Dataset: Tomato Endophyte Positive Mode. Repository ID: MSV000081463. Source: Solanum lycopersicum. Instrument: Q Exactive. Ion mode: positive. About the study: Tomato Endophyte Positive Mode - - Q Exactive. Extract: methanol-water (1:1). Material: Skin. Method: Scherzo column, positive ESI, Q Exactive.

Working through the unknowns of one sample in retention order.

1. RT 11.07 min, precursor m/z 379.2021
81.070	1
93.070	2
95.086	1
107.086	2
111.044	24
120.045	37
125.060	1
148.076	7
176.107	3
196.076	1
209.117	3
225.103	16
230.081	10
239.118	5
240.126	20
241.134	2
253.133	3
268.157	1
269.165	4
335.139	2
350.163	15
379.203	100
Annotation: Tentative formulas, best first: C23H27N2O3+ (100% of fragment height). Top candidate: [M+H]+ of C23H26N2O3. If C23H27N2O3+: main product ions: 225.103 C14H13N2O+, 120.045 C7H6NO+, 111.044 C6H7O2+.

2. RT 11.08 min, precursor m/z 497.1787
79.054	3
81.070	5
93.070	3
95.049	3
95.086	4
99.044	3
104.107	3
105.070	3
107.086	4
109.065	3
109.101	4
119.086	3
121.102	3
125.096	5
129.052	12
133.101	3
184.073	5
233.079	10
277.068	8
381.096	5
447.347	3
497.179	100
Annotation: Small ions: 125.096 C8H13O+, 109.101 C8H13+, 107.086 C8H11+, 95.086 C7H11+, 81.070 C6H9+.

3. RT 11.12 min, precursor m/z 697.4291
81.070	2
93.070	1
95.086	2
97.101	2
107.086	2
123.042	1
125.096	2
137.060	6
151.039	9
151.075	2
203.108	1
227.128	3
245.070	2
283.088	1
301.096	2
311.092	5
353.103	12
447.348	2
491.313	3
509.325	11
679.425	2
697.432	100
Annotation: Small ions: 125.096 C8H13O+, 107.086 C8H11+, 97.101 C7H13+, 95.086 C7H11+, 81.070 C6H9+.

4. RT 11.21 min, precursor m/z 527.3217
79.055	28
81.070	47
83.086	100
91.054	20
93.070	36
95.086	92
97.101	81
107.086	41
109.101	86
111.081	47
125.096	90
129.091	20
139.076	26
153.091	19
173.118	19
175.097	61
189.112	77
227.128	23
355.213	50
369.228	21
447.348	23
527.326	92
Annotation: Tentative formulas, best first: C28H47O9+ (100% of fragment height). If C28H47O9+: main product ions: 95.086 C7H11+, 83.086 C6H11+.

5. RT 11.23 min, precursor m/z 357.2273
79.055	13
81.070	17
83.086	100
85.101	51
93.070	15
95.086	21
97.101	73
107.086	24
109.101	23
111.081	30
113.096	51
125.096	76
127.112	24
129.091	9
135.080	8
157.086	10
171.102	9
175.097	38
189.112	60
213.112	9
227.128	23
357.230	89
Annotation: Tentative formulas, best first: C19H33O6+ (100% of fragment height). Top candidate: [M+H]+ of C19H32O6. If C19H33O6+: peaks explained: 125.096 C8H13O+, 83.086 C6H11+.

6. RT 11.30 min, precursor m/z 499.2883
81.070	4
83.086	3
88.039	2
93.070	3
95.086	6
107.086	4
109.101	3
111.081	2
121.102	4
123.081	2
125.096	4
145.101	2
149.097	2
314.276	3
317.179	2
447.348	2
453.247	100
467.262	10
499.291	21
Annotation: Precursor loses CH4O to 467.262, C2H6O to 453.247. Small ions: 95.086 C7H11+.

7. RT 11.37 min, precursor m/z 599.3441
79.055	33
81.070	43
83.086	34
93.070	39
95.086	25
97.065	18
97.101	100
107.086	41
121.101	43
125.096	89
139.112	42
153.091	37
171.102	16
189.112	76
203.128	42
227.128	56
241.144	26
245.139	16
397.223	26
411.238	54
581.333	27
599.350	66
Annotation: Precursor loses H2O to 581.333. Tentative formulas, best first: C31H51O11+ (100% of fragment height); C32H47N4O7+ (100% of fragment height). Top candidate: [M+H]+ of C31H50O11. If C31H51O11+: fragment formulas: 189.112 C9H17O4+, 125.096 C8H13O+, 97.101 C7H13+.

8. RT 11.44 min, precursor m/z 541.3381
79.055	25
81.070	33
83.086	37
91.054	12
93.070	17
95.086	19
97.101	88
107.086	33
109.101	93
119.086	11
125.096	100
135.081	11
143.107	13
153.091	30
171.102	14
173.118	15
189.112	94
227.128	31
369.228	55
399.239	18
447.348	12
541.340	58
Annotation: Tentative formulas, best first: C29H49O9+ (100% of fragment height). If C29H49O9+: main product ions: 369.228 C20H33O6+, 189.112 C9H17O4+, 125.096 C8H13O+, 109.101 C8H13+, 97.101 C7H13+, 83.086 C6H11+.
